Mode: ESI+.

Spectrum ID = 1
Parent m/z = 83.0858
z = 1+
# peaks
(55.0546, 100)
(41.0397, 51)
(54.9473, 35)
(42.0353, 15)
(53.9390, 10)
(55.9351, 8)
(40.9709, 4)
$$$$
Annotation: Ion formula probably C6H11+. This spectrum alone may not be enough to confirm it.

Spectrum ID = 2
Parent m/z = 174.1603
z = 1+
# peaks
(129.1025, 100) C6H13N2O+
(100.9554, 16)
(86.0978, 10)
(44.0138, 8) CH2NO+
(133.9037, 6)
(72.9360, 5)
(58.0636, 4)
$$$$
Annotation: Ion formula probably C8H20N3O+. This spectrum alone may not be enough to confirm it.
Ranked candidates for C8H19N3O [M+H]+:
1-[3-(dimethylamino)propyl]-3-ethylurea, CCNC(=O)NCCCN(C)C: 14%
something else: 86%

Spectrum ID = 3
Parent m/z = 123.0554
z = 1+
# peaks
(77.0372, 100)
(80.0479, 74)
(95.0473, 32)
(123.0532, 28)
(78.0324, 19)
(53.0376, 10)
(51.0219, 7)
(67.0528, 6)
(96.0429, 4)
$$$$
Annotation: Ion formula probably C6H7N2O+. This spectrum alone may not be enough to confirm it.

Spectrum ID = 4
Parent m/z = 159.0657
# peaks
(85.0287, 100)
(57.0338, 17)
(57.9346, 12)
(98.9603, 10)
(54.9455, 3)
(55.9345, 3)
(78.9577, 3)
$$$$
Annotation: Formula candidates: C7H11O4+ 0.54. Assuming C7H11O4+: main product ions: 85.0287 C4H5O2+, 57.0338 C3H5O+.

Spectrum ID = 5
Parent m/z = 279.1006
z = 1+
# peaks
(104.0530, 100) C4H10NS+
(84.0444, 94) C4H6NO+
(133.0317, 77) C5H9O2S+ (*C(CCSC)C(=O)O)
(56.0501, 63) C3H6N+
(150.0591, 28) C5H12NO2S+ (*NC(CCSC)C(=O)O)
(102.0567, 19)
(130.0491, 12) C5H8NO3+ (*C(=O)CCC(N)C(=O)O)
(61.0115, 8) C2H5S+
(168.0656, 7) C8H10NO3+
(87.0243, 6)
(122.0592, 5) C7H8NO+
(236.1625, 4)
(104.9991, 4)
(140.0322, 4)
(220.9975, 4)
(105.0532, 3)
(199.0820, 3)
$$$$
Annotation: Likely gamma-Glutamylmethionine, CSCCC(NC(=O)CCC(N)C(=O)O)C(=O)O (C10H18N2O5S, [M+H]+). Likely class: Carboxylic acids and derivatives.
Ranked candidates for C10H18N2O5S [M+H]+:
gamma-Glutamylmethionine, CSCCC(NC(=O)CCC(N)C(=O)O)C(=O)O: 80%
something else: 20%

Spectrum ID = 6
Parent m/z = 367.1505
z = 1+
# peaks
(188.0709, 100) C11H10NO2+
(332.1123, 77) C17H18NO6+
(229.0969, 74) C13H13N2O2+
(276.1218, 28) C15H18NO4+
(218.0655, 28) C8H12NO6+
(144.0792, 27)
(156.0814, 25) C11H10N+
(258.1122, 19) C15H16NO3+
(349.1352, 18)
(146.0598, 17) C9H8NO+
(296.0913, 17) C17H14NO4+
(303.1339, 12) C16H19N2O4+
(202.0841, 11)
(132.0795, 10)
(331.1302, 9)
(85.0281, 8) C4H5O2+
(183.0895, 8)
(131.0328, 8)
(314.0993, 8)
(254.0820, 8) C15H12NO3+
(168.0805, 7) C12H10N+
(313.1188, 6) C17H17N2O4+
(130.0649, 6) C9H8N+
(189.0726, 6)
(127.0441, 5)
(171.0897, 5)
(230.0977, 5)
(215.0784, 5)
(314.0778, 5)
(145.0507, 5)
(241.0941, 4)
(228.0905, 4)
(230.0797, 4)
(244.0949, 4)
(174.0902, 4)
(129.1024, 4) C6H13N2O+
$$$$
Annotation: Likely 1-beta-D-Glucopyranosyl-L-tryptophan, NC(Cc1cn(C2OC(CO)C(O)C(O)C2O)c2ccccc12)C(=O)O or a close isomer (C17H22N2O7, [M+H]+).
Ranked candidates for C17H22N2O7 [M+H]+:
Tryptophan 2-C-mannoside, NC(Cc1c(C2OC(CO)C(O)C(O)C2O)[nH]c2ccccc12)C(=O)O: 30%
1-beta-D-Glucopyranosyl-L-tryptophan, NC(Cc1cn(C2OC(CO)C(O)C(O)C2O)c2ccccc12)C(=O)O: 22%
O=C(O)C1Cc2c([nH]c3ccccc23)C(C(O)C(O)C(O)C(O)CO)N1: 3%
something else: 45%

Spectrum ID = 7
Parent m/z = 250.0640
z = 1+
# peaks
(92.0492, 100) C6H6N+ (*c1ccc(N)cc1)
(156.0113, 56) C6H6NO2S+ (*S(=O)(=O)c1ccc(N)cc1)
(184.0861, 54) C11H10N3+
(108.0439, 54) C6H6NO+
(162.0508, 46)
(206.0383, 42) C9H8N3OS+
(95.0600, 17) C5H7N2+ (*Nc1ccccn1)
(59.0064, 11)
(157.0064, 11) C5H5N2O2S+ (*S(=O)(=O)Nc1ccccn1)
(119.0438, 10)
(105.0331, 9) C7H5O+
(65.0384, 8) C5H5+
(94.0563, 7)
(69.9958, 6)
(93.0435, 5)
(77.0373, 5)
(111.0430, 5)
(174.8571, 5)
(176.9585, 4)
(250.0608, 4)
(137.0587, 4)
(206.0139, 3)
(134.9840, 3)
$$$$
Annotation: Likely Sulfapyridine, Nc1ccc(S(=O)(=O)Nc2ccccn2)cc1 (C11H11N3O2S, [M+H]+). Likely class: Benzene and substituted derivatives.
Ranked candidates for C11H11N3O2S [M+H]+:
Sulfapyridine, Nc1ccc(S(=O)(=O)Nc2ccccn2)cc1: 87%
something else: 13%

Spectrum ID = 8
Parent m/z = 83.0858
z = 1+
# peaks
(55.0548, 100) C4H7+
(41.0393, 47) C3H5+
(53.9393, 39)
(54.9473, 34)
(42.0338, 25)
(40.9708, 15)
(56.9364, 6)
(71.9477, 5)
(53.0377, 5) C4H5+
(49.9868, 4)
(43.0556, 3)
$$$$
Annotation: Ion formula probably C6H11+. This spectrum alone may not be enough to confirm it.

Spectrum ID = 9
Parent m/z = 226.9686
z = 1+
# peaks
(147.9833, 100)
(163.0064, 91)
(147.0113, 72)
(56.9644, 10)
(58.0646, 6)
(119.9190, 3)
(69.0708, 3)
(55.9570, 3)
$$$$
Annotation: Losses from the precursor: SO3 to 147.0113.

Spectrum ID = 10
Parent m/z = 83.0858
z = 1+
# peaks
(55.0544, 100) C4H7+
(41.0391, 49) C3H5+
(53.9392, 21)
(56.0502, 19)
(42.0348, 19)
(53.0395, 13) C4H5+
(72.9361, 13)
(68.9536, 12)
(54.9475, 11)
(41.0271, 10)
(40.9704, 9)
(56.9639, 7)
$$$$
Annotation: Ion formula probably C6H11+. This spectrum alone may not be enough to confirm it.

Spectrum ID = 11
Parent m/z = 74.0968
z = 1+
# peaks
(46.0659, 100) C2H8N+
(49.9876, 46)
(74.0965, 20) C4H12N+ precursor
(46.0368, 14)
(44.0497, 12) C2H6N+
$$$$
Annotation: Ion formula probably C4H12N+. May be an in-source fragment.

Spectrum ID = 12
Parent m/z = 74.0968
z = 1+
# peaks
(46.0658, 100) C2H8N+
(74.0968, 80) C4H12N+ precursor
(56.9342, 55)
(46.5066, 23)
(43.0179, 18)
(44.0496, 18) C2H6N+
(50.2351, 9)
(40.9865, 9)
(42.0333, 8)
(57.1864, 7)
(56.0485, 7)
(41.9584, 6)
$$$$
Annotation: Ion formula probably C4H12N+. This spectrum alone may not be enough to confirm it.

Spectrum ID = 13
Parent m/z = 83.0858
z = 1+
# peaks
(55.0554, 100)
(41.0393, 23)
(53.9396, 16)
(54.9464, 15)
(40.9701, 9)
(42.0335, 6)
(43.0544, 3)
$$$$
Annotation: Ion formula probably C6H11+. Another ion of the same compound would help confirm this.

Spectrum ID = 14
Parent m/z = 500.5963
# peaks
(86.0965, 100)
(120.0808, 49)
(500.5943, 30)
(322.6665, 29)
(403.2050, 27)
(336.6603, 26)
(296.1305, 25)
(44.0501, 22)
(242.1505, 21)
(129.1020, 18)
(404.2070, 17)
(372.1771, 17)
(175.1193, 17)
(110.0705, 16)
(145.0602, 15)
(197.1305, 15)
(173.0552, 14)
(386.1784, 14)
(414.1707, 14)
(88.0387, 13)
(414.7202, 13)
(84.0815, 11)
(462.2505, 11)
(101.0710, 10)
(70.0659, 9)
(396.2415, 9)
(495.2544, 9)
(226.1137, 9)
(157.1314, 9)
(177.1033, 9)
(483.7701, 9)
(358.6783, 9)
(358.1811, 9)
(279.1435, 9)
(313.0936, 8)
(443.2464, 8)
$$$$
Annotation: Fragments with one fitting formula: 173.0552 C6H9N2O4+, 145.0602 C5H9N2O3+, 129.1020 C6H13N2O+, 120.0808 C8H10N+, 101.0710 C4H9N2O+, 88.0387 C3H6NO2+, 86.0965 C5H12N+.

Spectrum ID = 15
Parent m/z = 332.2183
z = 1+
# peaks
(173.1283, 100) C8H17N2O2+
(86.0971, 48) C5H12N+
(60.0443, 11) C2H6NO+
(132.1026, 6) C6H14NO2+
(155.1182, 5) C8H15N2O+
(174.1335, 5)
(100.1104, 5)
(128.1044, 5)
(201.1249, 5)
(87.0544, 5) C3H7N2O+
(318.0350, 4)
(116.0703, 4)
(245.1846, 4)
(78.0345, 4)
(140.0409, 3)
$$$$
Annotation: Tentatively Ser-Ile-Leu, CCC(C)C(NC(=O)C(N)CO)C(=O)NC(CC(C)C)C(=O)O or a related isomer (C15H29N3O5, [M+H]+). Likely class: Carboxylic acids and derivatives.
Ranked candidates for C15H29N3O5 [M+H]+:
Ser-Ile-Ile, CCC(C)C(NC(=O)C(NC(=O)C(N)CO)C(C)CC)C(=O)O: 16%
Ser-Ile-Leu, CCC(C)C(NC(=O)C(N)CO)C(=O)NC(CC(C)C)C(=O)O: 10%
Ser-Leu-Leu, CC(C)CC(NC(=O)C(CC(C)C)NC(=O)C(N)CO)C(=O)O: 4%
Ser-Leu-Ile, CCC(C)C(NC(=O)C(CC(C)C)NC(=O)C(N)CO)C(=O)O: 4%
something else: 66%

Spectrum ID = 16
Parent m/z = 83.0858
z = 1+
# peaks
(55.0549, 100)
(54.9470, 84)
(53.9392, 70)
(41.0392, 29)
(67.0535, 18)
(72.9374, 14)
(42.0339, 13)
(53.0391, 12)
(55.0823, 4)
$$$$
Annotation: Ion formula C6H11+; adduct and structure open. Much of the strong signal is not assigned to this ion.

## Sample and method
Sample origin: Homo sapiens
Mass spectrometer: 6545 Q-TOF LC/MS
Dose: 20 uL injection
Title: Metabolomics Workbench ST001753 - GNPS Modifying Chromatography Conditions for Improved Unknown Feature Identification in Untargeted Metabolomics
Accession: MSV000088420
